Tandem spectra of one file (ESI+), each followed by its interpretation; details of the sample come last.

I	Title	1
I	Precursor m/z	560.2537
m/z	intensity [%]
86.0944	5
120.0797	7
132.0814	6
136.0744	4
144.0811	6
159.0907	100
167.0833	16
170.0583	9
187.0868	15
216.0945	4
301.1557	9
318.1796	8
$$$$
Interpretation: Ion C27H38N5O6S+, likely [M+H]+ of C27H37N5O6S; structure open. This scan alone may not settle the call. Confidence 0.74. Retention time: 4.6 min.
Fragment ions: 318.1796 C17H24N3O3+; 187.0868 C11H11N2O+; 159.0907 C10H11N2+; 144.0811 C10H10N+; 136.0744 C8H10NO+; 132.0814 C9H10N+; 120.0797 C8H10N+

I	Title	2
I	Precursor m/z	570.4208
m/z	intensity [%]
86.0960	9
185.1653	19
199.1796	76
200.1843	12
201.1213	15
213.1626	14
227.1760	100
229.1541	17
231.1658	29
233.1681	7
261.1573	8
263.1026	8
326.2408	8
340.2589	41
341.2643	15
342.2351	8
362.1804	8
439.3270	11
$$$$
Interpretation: Tentative composition C29H56N5O6+. Confidence 0.59. Retention time: 4.6 min.
Ranked candidates for C29H55N5O6 [M+H]+: 0.08 CC(C)CC(N)C(=O)NC(C(=O)NC(CC(C)C)C(=O)NC(CC(C)C)C(=O)NC(CC(C)C)C(=O)O)C(C)C; 0.06 CCC(C)C(N)C(=O)NC(C(=O)NC(C(=O)NC(C(=O)NC(C(=O)O)C(C)C)C(C)CC)C(C)CC)C(C)CC; 0.04 CCC(C)C(N)C(=O)NC(C(=O)NC(C(=O)NC(C(=O)NC(C(=O)O)C(C)CC)C(C)CC)C(C)CC)C(C)C; 0.04 CCC(C)C(NC(=O)C(N)CC(C)C)C(=O)NC(C(=O)NC(C(=O)NC(C(=O)O)C(C)C)C(C)CC)C(C)CC (in silico); 0.78 not listed
Fragment ions: 340.2589 C18H34N3O3+; 263.1026 C13H15N2O4+; 261.1573 C15H21N2O2+; 229.1541 C11H21N2O3+; 227.1760 C12H23N2O2+; 213.1626 C16H21+; 201.1213 C9H17N2O3+; 199.1796 C11H23N2O+; 185.1653 C10H21N2O+; 86.0960 C5H12N+

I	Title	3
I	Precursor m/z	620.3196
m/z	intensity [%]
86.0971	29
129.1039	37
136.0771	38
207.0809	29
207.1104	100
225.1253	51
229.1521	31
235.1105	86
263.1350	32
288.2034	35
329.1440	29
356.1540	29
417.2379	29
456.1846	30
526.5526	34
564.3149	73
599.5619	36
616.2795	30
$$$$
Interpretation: Neutral losses: C8H13NO5 to 417.2379. Low-mass fragments fit 86.0971 C5H12N+. Possible markers: 86.0971 (leucine or isoleucine immonium). Retention time: 4.6 min.

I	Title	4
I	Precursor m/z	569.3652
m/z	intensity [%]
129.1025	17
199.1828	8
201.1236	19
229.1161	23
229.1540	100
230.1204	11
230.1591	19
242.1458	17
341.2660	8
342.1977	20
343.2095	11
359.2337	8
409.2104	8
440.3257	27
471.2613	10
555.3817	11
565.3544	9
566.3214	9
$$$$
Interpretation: Tentative composition C27H49N6O7+. This scan alone may not settle the call. Confidence 0.80. Retention time: 4.6 min.
Fragment ions: 342.1977 C11H28N5O7+; 242.1458 C6H20N5O5+; 229.1540 C11H21N2O3+; 229.1161 C10H17N2O4+; 201.1236 C9H17N2O3+; 129.1025 C6H13N2O+

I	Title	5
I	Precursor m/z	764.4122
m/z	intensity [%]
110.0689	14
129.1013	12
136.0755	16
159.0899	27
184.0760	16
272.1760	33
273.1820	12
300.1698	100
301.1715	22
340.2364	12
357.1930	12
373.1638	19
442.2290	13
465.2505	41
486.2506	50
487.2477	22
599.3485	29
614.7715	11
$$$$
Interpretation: Tentative composition C43H54N7O6+. Confidence 0.81. Retention time: 5.4 min.
Ranked candidates for C43H53N7O6 [M+H]+: 0.08 CCC(C)C(NC(=O)C(N)Cc1c[nH]c2ccccc12)C(=O)NC(Cc1c[nH]c2ccccc12)C(=O)NC(CC(C)C)C(=O)NC(Cc1ccccc1)C(=O)O (in silico); 0.07 CC(C)CC(NC(=O)C(CC(C)C)NC(=O)C(Cc1c[nH]c2ccccc12)NC(=O)C(Cc1ccccc1)NC(=O)C(N)Cc1c[nH]c2ccccc12)C(=O)O; 0.05 CCC(C)C(NC(=O)C(N)Cc1c[nH]c2ccccc12)C(=O)NC(Cc1ccccc1)C(=O)NC(CC(C)C)C(=O)NC(Cc1c[nH]c2ccccc12)C(=O)O (in silico); 0.80 not listed
Fragment ions: 340.2364 C21H30N3O+; 300.1698 C17H22N3O2+; 159.0899 C10H11N2+; 136.0755 C8H10NO+; 129.1013 C6H13N2O+

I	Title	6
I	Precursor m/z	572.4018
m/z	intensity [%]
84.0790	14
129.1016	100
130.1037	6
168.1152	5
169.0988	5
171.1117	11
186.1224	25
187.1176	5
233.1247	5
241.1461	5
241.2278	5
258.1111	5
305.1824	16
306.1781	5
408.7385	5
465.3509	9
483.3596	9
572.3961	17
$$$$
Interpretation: Tentative composition C28H54N5O7+. This scan alone may not settle the call. Confidence 0.76. Retention time: 5.8 min.
Fragment ions: 572.3961 C28H54N5O7+ precursor; 465.3509 C23H49N2O7+; 258.1111 C15H16NO3+; 241.2278 C14H29N2O+; 187.1176 C7H15N4O2+; 186.1224 C8H16N3O2+; 171.1117 C8H15N2O2+; 129.1016 C6H13N2O+; 84.0790 C5H10N+

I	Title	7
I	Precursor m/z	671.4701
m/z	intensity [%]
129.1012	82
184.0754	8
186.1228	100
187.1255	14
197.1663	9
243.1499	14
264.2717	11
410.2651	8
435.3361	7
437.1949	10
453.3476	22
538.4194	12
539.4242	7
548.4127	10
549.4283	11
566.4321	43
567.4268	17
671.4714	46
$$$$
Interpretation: Ion C33H63N6O8+, likely [M+H]+ of C33H62N6O8; structure open. Confidence 0.76. Retention time: 6.0 min.
Fragment ions: 671.4714 C33H63N6O8+ precursor; 567.4268 C27H59N4O8+; 566.4321 C28H60N3O8+; 453.3476 C22H49N2O7+; 410.2651 C21H36N3O5+; 243.1499 C15H19N2O+; 186.1228 C8H16N3O2+; 129.1012 C6H13N2O+

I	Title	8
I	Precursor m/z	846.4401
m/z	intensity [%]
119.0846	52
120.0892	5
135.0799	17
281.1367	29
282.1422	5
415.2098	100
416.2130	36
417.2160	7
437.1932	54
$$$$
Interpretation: Tentative composition C48H64NO12+. Another ion of the same compound would help confirm this. Confidence 0.64. Retention time: 6.2 min.
Fragment ions: 437.1932 C26H29O6+; 415.2098 C24H31O6+; 281.1367 C15H21O5+; 135.0799 C9H11O+; 119.0846 C9H11+

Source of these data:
Organism or sample type: Homo sapiens
MS platform: maXis
Sample: clinical group: cystic fibrosis; method: Bruker maXis Impact II, C18 reversed-phase LC-MS/MS; material: sputum; extract: ethyl acetate and methanol
Project: Longitudinal CF Sputum Samples
